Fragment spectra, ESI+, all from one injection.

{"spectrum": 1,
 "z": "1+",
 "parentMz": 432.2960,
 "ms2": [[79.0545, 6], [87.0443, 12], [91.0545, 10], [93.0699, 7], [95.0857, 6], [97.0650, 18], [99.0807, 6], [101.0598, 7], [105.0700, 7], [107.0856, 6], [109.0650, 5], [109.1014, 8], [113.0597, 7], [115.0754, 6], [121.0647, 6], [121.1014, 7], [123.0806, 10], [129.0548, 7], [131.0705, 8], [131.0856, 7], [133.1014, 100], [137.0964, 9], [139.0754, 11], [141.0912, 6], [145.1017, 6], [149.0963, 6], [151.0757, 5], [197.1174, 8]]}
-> Tentative composition C22H42NO7+. Eluted at 8.8 min.
Peak formulas, by exact mass: 79.0545: C6H7+; 87.0443: C4H7O2+; 91.0545: C7H7+; 93.0699: C7H9+; 95.0857: C7H11+; 97.0650: C6H9O+; 99.0807: C6H11O+; 101.0598: C5H9O2+; 105.0700: C8H9+; 107.0856: C8H11+; 109.0650: C7H9O+; 109.1014: C8H13+; 113.0597: C6H9O2+; 115.0754: C6H11O2+; 121.0647: C8H9O+; 129.0548: C6H9O3+; 131.0705: C6H11O3+; 131.0856: C10H11+; 137.0964: C9H13O+; 139.0754: C8H11O2+; 141.0912: C8H13O2+; 145.1017: C11H13+; 149.0963: C10H13O+; 151.0757: C9H11O2+; 197.1174: C11H17O3+

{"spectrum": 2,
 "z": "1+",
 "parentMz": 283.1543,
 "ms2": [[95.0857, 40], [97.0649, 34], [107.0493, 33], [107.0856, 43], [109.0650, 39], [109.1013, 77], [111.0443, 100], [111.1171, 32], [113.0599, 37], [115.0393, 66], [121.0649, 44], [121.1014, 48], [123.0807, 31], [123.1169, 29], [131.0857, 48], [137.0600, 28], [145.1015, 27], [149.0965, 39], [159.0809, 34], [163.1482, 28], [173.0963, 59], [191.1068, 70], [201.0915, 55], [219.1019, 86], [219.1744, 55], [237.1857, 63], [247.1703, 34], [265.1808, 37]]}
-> C15H23O5+; most likely C15H22O5 as [M+H]+. No structure assigned. Eluted at 8.9 min.
Peak formulas, by exact mass: 95.0857: C7H11+; 97.0649: C6H9O+; 107.0493: C7H7O+; 107.0856: C8H11+; 109.0650: C7H9O+; 109.1013: C8H13+; 111.0443: C6H7O2+; 111.1171: C8H15+; 113.0599: C6H9O2+; 115.0393: C5H7O3+; 121.0649: C8H9O+; 123.1169: C9H15+; 131.0857: C10H11+; 137.0600: C8H9O2+; 145.1015: C11H13+; 149.0965: C10H13O+; 163.1482: C12H19+; 173.0963: C12H13O+; 191.1068: C12H15O2+; 201.0915: C13H13O2+; 219.1019: C13H15O3+

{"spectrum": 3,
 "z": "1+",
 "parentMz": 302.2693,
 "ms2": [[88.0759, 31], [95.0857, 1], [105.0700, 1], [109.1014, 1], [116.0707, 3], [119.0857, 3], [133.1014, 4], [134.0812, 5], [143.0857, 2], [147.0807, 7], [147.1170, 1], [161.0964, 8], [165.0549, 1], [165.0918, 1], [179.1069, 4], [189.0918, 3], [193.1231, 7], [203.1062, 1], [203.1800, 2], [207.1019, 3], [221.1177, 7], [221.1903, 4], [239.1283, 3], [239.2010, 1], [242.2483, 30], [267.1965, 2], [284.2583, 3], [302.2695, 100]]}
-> C17H36NO3+; most likely C17H35NO3 as [M+H]+. No structure assigned. Eluted at 8.8 min.
Peak formulas, by exact mass: 88.0759: C4H10NO+; 95.0857: C7H11+; 105.0700: C8H9+; 116.0707: C5H10NO2+; 119.0857: C9H11+; 134.0812: C5H12NO3+; 203.1800: C15H23+; 221.1903: C15H25O+; 239.2010: C15H27O2+; 242.2483: C15H32NO+; 284.2583: C17H34NO2+; 302.2695: precursor

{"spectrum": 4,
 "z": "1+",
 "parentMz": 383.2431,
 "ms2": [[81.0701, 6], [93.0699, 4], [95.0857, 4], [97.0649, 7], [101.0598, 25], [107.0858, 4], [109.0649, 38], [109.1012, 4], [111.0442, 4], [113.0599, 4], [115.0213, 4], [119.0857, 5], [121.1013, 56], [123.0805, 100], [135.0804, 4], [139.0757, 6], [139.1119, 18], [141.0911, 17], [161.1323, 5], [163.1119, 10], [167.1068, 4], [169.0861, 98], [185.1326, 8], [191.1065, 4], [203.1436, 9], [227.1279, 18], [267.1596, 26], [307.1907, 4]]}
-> C21H35O6+; most likely C21H34O6 as [M+H]+. No structure assigned. Eluted at 9.0 min.
Peak formulas, by exact mass: 81.0701: C6H9+; 93.0699: C7H9+; 97.0649: C6H9O+; 101.0598: C5H9O2+; 109.0649: C7H9O+; 111.0442: C6H7O2+; 119.0857: C9H11+; 139.0757: C8H11O2+; 139.1119: C9H15O+; 141.0911: C8H13O2+; 161.1323: C12H17+; 163.1119: C11H15O+; 169.0861: C9H13O3+; 185.1326: C14H17+; 191.1065: C12H15O2+; 203.1436: C14H19O+; 227.1279: C12H19O4+; 267.1596: C15H23O4+

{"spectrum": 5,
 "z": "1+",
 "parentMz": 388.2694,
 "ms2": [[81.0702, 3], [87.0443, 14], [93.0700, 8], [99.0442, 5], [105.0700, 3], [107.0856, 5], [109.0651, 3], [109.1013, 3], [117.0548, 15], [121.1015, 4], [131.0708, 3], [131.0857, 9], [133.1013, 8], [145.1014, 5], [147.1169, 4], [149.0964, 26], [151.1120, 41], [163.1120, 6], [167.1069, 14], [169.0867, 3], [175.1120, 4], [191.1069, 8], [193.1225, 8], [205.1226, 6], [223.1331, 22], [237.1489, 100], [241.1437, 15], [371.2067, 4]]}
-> The ion is C20H38NO6+. This ion alone may not settle the call. Eluted at 9.0 min.
Peak formulas, by exact mass: 87.0443: C4H7O2+; 93.0700: C7H9+; 99.0442: C5H7O2+; 107.0856: C8H11+; 117.0548: C5H9O3+; 131.0857: C10H11+; 145.1014: C11H13+; 149.0964: C10H13O+; 151.1120: C10H15O+; 163.1120: C11H15O+; 167.1069: C10H15O2+; 191.1069: C12H15O2+; 193.1225: C12H17O2+; 205.1226: C13H17O2+; 241.1437: C13H21O4+

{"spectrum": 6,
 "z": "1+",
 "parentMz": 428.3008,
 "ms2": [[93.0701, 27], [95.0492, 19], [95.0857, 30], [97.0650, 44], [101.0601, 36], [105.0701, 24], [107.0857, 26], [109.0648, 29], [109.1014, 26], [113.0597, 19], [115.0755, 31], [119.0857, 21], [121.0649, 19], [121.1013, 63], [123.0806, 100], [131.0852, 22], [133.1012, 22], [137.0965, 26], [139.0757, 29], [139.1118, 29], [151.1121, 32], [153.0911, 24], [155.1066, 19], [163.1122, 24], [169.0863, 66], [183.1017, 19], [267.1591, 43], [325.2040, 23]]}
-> C23H42NO6+; most likely C23H38O6 as [M+NH4]+. No structure assigned. Eluted at 8.5 min.
Peak formulas, by exact mass: 93.0701: C7H9+; 95.0492: C6H7O+; 95.0857: C7H11+; 97.0650: C6H9O+; 101.0601: C5H9O2+; 105.0701: C8H9+; 107.0857: C8H11+; 109.0648: C7H9O+; 109.1014: C8H13+; 113.0597: C6H9O2+; 115.0755: C6H11O2+; 119.0857: C9H11+; 121.0649: C8H9O+; 131.0852: C10H11+; 137.0965: C9H13O+; 139.0757: C8H11O2+; 139.1118: C9H15O+; 151.1121: C10H15O+; 153.0911: C9H13O2+; 155.1066: C9H15O2+; 163.1122: C11H15O+; 169.0863: C9H13O3+; 183.1017: C10H15O3+; 267.1591: C15H23O4+

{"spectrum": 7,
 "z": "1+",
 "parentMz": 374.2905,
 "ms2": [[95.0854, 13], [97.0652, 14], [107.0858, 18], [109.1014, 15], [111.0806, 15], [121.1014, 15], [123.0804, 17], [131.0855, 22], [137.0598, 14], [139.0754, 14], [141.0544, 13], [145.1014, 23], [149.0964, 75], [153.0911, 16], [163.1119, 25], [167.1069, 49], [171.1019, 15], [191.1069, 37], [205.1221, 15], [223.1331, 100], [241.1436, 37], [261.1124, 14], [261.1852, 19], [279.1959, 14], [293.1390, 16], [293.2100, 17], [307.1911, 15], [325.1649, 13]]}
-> Tentative composition C20H40NO5+. The call may need more than this one scan. Eluted at 8.6 min.
Peak formulas, by exact mass: 95.0854: C7H11+; 97.0652: C6H9O+; 107.0858: C8H11+; 109.1014: C8H13+; 111.0806: C7H11O+; 131.0855: C10H11+; 137.0598: C8H9O2+; 139.0754: C8H11O2+; 141.0544: C7H9O3+; 145.1014: C11H13+; 149.0964: C10H13O+; 153.0911: C9H13O2+; 163.1119: C11H15O+; 167.1069: C10H15O2+; 171.1019: C9H15O3+; 191.1069: C12H15O2+; 205.1221: C13H17O2+; 261.1852: C17H25O2+; 279.1959: C17H27O3+

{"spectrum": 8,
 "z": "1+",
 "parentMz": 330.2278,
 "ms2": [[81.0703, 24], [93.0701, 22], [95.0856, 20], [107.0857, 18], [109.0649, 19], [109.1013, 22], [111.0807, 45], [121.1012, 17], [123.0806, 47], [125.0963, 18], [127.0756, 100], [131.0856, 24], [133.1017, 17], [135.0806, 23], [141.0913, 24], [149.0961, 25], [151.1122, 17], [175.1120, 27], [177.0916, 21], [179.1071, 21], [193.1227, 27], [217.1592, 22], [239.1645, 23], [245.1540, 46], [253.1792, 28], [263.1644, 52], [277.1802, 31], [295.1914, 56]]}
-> Tentative composition C17H32NO5+. Eluted at 8.9 min.
Peak formulas, by exact mass: 81.0703: C6H9+; 93.0701: C7H9+; 95.0856: C7H11+; 107.0857: C8H11+; 109.0649: C7H9O+; 109.1013: C8H13+; 111.0807: C7H11O+; 125.0963: C8H13O+; 127.0756: C7H11O2+; 131.0856: C10H11+; 135.0806: C9H11O+; 141.0913: C8H13O2+; 149.0961: C10H13O+; 151.1122: C10H15O+; 175.1120: C12H15O+; 177.0916: C11H13O2+; 179.1071: C11H15O2+; 217.1592: C15H21O+; 239.1645: C14H23O3+; 245.1540: C16H21O2+; 253.1792: C15H25O3+; 263.1644: C16H23O3+; 277.1802: C17H25O3+; 295.1914: C17H27O4+

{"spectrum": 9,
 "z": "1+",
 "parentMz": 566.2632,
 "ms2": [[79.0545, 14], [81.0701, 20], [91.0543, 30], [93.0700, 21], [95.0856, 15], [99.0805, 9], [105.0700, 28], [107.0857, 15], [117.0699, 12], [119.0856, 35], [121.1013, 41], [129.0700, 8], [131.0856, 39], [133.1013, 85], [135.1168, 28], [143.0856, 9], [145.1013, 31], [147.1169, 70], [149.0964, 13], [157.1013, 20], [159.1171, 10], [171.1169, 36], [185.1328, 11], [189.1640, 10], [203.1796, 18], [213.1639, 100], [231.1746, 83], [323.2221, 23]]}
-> A weak lead: SQMG 16:4, C25H40O11S, [M+NH4]+. Eluted at 9.0 min.
Peak formulas, by exact mass: 79.0545: C6H7+; 81.0701: C6H9+; 91.0543: C7H7+; 93.0700: C7H9+; 95.0856: C7H11+; 99.0805: C6H11O+; 105.0700: C8H9+; 107.0857: C8H11+; 117.0699: C9H9+; 119.0856: C9H11+; 129.0700: C10H9+; 131.0856: C10H11+; 135.1168: C10H15+; 143.0856: C11H11+; 145.1013: C11H13+; 147.1169: C11H15+; 149.0964: C10H13O+; 157.1013: C12H13+; 159.1171: C12H15+; 171.1169: C13H15+; 185.1328: C14H17+; 189.1640: C14H21+; 203.1796: C15H23+; 213.1639: C16H21+; 231.1746: C16H23O+; 323.2221: C19H31O4+

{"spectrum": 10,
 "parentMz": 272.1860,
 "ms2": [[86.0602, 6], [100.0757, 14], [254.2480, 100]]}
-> The ion is C14H26NO4+. This scan alone may not settle the call. Some main peaks are unassigned, so the spectrum may be mixed. Eluted at 8.4 min.

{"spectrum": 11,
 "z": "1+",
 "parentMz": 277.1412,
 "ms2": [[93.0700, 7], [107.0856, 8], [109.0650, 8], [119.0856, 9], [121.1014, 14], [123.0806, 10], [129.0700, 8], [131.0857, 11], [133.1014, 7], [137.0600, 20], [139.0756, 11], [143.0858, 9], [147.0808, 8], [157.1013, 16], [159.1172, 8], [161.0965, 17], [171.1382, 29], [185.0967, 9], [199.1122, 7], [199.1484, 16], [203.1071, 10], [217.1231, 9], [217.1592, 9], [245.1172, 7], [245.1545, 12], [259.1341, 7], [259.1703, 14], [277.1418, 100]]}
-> C14H22NaO4+; most likely C14H22O4 as [M+Na]+. No structure assigned. This ion alone may not settle the call. Eluted at 8.4 min.
Peak formulas, by exact mass: 93.0700: C7H9+; 107.0856: C8H11+; 109.0650: C7H9O+; 119.0856: C9H11+; 129.0700: C10H9+; 131.0857: C10H11+; 137.0600: C8H9O2+; 139.0756: C8H11O2+; 143.0858: C11H11+; 147.0808: C10H11O+; 157.1013: C12H13+; 159.1172: C12H15+; 161.0965: C11H13O+; 171.1382: C10H19O2+; 185.0967: C13H13O+; 199.1122: C14H15O+; 203.1071: C13H15O2+; 217.1231: C14H17O2+; 277.1418: precursor

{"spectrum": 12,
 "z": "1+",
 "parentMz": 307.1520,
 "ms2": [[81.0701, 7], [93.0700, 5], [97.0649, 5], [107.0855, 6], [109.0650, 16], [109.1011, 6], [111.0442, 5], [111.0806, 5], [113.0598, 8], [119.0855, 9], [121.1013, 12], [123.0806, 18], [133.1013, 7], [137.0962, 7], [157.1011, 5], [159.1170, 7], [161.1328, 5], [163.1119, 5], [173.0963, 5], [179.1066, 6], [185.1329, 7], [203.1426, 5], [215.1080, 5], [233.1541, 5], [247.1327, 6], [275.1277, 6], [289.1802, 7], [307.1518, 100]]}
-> Tentative composition C15H24NaO5+. This ion alone may not settle the call. Eluted at 8.6 min.
Peak formulas, by exact mass: 81.0701: C6H9+; 93.0700: C7H9+; 97.0649: C6H9O+; 107.0855: C8H11+; 109.0650: C7H9O+; 109.1011: C8H13+; 111.0442: C6H7O2+; 111.0806: C7H11O+; 113.0598: C6H9O2+; 119.0855: C9H11+; 137.0962: C9H13O+; 157.1011: C12H13+; 159.1170: C12H15+; 161.1328: C12H17+; 163.1119: C11H15O+; 173.0963: C12H13O+; 179.1066: C11H15O2+; 185.1329: C14H17+; 203.1426: C14H19O+; 233.1541: C15H21O2+; 247.1327: C15H19O3+; 307.1518: precursor

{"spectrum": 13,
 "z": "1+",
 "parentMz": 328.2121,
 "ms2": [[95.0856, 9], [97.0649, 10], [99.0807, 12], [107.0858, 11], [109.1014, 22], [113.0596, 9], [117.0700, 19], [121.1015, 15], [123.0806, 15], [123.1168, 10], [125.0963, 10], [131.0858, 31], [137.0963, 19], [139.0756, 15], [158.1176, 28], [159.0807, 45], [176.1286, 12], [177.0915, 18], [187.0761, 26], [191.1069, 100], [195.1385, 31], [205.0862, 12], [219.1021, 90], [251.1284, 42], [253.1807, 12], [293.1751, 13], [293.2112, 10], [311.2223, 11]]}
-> Tentative composition C17H30NO5+. Eluted at 8.8 min.
Peak formulas, by exact mass: 95.0856: C7H11+; 97.0649: C6H9O+; 99.0807: C6H11O+; 107.0858: C8H11+; 109.1014: C8H13+; 113.0596: C6H9O2+; 117.0700: C9H9+; 123.1168: C9H15+; 125.0963: C8H13O+; 131.0858: C10H11+; 137.0963: C9H13O+; 139.0756: C8H11O2+; 158.1176: C8H16NO2+; 159.0807: C11H11O+; 176.1286: C8H18NO3+; 177.0915: C11H13O2+; 195.1385: C12H19O2+; 251.1284: C14H19O4+; 253.1807: C15H25O3+; 293.1751: C17H25O4+

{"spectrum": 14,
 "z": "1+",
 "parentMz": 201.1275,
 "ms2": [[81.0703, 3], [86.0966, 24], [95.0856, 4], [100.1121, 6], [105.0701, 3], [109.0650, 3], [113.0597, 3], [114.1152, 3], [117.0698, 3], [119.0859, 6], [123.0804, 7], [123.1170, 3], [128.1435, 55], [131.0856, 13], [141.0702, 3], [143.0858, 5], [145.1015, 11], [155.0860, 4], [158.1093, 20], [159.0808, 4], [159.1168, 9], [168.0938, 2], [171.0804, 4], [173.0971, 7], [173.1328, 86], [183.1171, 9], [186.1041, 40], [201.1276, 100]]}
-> Losses from the precursor: H2O to 183.1171, CO to 173.1328, C2H2O to 159.1168. By mass alone: 173.1328 C13H17+, 159.1168 C12H15+, 145.1015 C11H13+, 143.0858 C11H11+, 131.0856 C10H11+, 128.1435 C8H18N+, 119.0859 C9H11+. Eluted at 8.4 min.

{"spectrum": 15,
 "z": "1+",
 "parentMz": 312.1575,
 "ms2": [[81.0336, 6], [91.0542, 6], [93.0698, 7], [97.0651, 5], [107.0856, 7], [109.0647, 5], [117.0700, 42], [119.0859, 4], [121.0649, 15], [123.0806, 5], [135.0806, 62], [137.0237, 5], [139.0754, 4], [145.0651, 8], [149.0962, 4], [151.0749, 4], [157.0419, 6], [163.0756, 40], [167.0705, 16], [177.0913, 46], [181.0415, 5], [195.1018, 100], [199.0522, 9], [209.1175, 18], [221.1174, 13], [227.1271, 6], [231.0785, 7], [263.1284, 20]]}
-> By mass alone: 167.0705 C9H11O3+, 135.0806 C9H11O+, 121.0649 C8H9O+, 117.0700 C9H9+, 107.0856 C8H11+, 93.0698 C7H9+, 91.0542 C7H7+, 81.0336 C5H5O+. Eluted at 8.9 min.

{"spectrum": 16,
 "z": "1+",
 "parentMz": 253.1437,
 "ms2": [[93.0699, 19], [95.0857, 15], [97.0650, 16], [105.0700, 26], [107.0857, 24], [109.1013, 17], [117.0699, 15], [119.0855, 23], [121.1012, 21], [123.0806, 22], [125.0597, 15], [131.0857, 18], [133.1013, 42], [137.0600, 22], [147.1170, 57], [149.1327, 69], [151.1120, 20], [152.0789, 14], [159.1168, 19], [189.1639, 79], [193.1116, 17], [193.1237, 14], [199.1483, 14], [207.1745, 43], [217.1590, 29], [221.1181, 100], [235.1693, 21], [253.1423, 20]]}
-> C14H21O4+; most likely C14H20O4 as [M+H]+. No structure assigned. Eluted at 8.5 min.
Peak formulas, by exact mass: 93.0699: C7H9+; 95.0857: C7H11+; 97.0650: C6H9O+; 105.0700: C8H9+; 107.0857: C8H11+; 109.1013: C8H13+; 117.0699: C9H9+; 119.0855: C9H11+; 125.0597: C7H9O2+; 131.0857: C10H11+; 137.0600: C8H9O2+; 147.1170: C11H15+; 149.1327: C11H17+; 151.1120: C10H15O+; 159.1168: C12H15+; 221.1181: C13H17O3+; 253.1423: precursor

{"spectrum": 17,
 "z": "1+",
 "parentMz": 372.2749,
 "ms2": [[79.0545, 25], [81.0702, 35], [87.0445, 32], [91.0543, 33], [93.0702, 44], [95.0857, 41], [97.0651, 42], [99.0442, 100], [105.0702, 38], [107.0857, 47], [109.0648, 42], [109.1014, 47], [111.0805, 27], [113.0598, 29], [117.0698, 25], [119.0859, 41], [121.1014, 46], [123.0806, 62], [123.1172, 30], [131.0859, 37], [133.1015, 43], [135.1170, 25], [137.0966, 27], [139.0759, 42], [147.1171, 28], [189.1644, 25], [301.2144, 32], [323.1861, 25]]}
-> Tentative composition C20H38NO5+. Eluted at 8.7 min.
Peak formulas, by exact mass: 79.0545: C6H7+; 81.0702: C6H9+; 87.0445: C4H7O2+; 91.0543: C7H7+; 93.0702: C7H9+; 95.0857: C7H11+; 97.0651: C6H9O+; 99.0442: C5H7O2+; 105.0702: C8H9+; 107.0857: C8H11+; 109.0648: C7H9O+; 109.1014: C8H13+; 111.0805: C7H11O+; 113.0598: C6H9O2+; 117.0698: C9H9+; 119.0859: C9H11+; 123.1172: C9H15+; 131.0859: C10H11+; 135.1170: C10H15+; 137.0966: C9H13O+; 139.0759: C8H11O2+; 147.1171: C11H15+; 189.1644: C14H21+

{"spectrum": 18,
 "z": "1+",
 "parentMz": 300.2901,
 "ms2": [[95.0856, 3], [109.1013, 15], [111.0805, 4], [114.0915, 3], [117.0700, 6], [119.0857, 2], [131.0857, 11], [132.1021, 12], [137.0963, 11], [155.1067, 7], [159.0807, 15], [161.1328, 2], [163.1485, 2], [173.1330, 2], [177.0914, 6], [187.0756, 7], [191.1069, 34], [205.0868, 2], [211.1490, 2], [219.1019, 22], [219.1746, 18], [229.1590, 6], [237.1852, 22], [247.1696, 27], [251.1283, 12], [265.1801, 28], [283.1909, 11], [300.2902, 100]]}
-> Tentative composition C18H38NO2+. Some main peaks are unassigned, so the spectrum may be mixed. Eluted at 8.5 min.

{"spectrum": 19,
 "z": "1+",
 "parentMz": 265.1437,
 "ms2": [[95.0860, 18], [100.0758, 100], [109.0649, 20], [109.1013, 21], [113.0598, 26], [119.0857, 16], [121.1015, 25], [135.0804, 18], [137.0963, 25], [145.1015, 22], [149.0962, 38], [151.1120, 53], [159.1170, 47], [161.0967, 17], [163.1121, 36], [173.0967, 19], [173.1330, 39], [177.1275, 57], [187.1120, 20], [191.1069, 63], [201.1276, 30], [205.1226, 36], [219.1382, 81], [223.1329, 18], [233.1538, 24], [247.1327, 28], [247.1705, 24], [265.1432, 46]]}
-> The ion is C15H21O4+. Eluted at 8.7 min.
Peak formulas, by exact mass: 95.0860: C7H11+; 109.0649: C7H9O+; 109.1013: C8H13+; 113.0598: C6H9O2+; 119.0857: C9H11+; 135.0804: C9H11O+; 137.0963: C9H13O+; 145.1015: C11H13+; 149.0962: C10H13O+; 151.1120: C10H15O+; 159.1170: C12H15+; 161.0967: C11H13O+; 163.1121: C11H15O+; 173.0967: C12H13O+; 173.1330: C13H17+; 177.1275: C12H17O+; 187.1120: C13H15O+; 191.1069: C12H15O2+; 201.1276: C14H17O+; 205.1226: C13H17O2+; 219.1382: C14H19O2+; 223.1329: C13H19O3+; 247.1327: C15H19O3+; 265.1432: precursor

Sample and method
Source: Pseudo-nitzschia cuspidata
Mass spectrometer: Q Exactive
Run details: method: Q Exactive; treatment: jasmonic acid
Project: 220420 PcuspJA EnvMetabOrbi
Keywords: Ocean
Repository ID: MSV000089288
